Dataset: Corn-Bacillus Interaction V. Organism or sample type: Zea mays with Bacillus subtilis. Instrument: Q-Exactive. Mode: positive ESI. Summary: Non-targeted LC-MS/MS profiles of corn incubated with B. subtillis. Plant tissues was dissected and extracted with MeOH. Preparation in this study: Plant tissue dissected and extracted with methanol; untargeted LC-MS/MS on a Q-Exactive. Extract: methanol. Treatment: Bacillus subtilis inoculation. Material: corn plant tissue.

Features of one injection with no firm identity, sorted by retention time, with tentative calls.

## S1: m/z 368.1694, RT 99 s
82.9155:4 84.9604:8 85.0290:10[C4H5O2+] 85.0655:9[C5H9O+] 109.0295:18[C6H5O2+] 109.1027:6 110.0609:6[C6H8NO+] 112.0760:6[C6H10NO+] 120.9014:4 124.0879:8 127.0401:18[C6H7O3+] 128.0721:24 130.0862:52[C6H12NO2+] 141.0189:6[C6H5O4+] 145.0513:8 147.0440:41[C9H7O2+] 148.0496:4 159.1017:53[C8H15O3+] 162.0569:6 169.0152:6 171.1040:24[C12H13N+•] 177.1133:13[C8H17O4+] 187.0618:10 207.0628:65 251.2116:5 256.1178:34[C12H18NO5+] 261.7317:5 274.1290:33[C12H20NO6+ (loss of C6H6O)] 275.1334:5 368.1695:100[C18H26NO7+ (precursor)]
ID: Best ion formula, uncertain: C18H26NO7+. A better scan would help confirm this. Estimated probability 0.57.

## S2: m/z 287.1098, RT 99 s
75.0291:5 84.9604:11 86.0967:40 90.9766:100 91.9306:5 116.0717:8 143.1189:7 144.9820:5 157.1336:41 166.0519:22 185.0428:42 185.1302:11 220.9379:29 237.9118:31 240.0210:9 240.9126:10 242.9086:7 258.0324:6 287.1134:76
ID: By mass alone: 86.0967 C5H12N+.

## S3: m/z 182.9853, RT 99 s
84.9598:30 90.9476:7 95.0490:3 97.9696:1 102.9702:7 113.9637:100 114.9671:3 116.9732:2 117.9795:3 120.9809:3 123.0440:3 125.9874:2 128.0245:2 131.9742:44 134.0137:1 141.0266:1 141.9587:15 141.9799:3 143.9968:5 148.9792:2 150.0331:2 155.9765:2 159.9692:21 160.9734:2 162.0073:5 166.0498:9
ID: Reads as inorganic or metal-containing ion. Estimated probability 0.80.
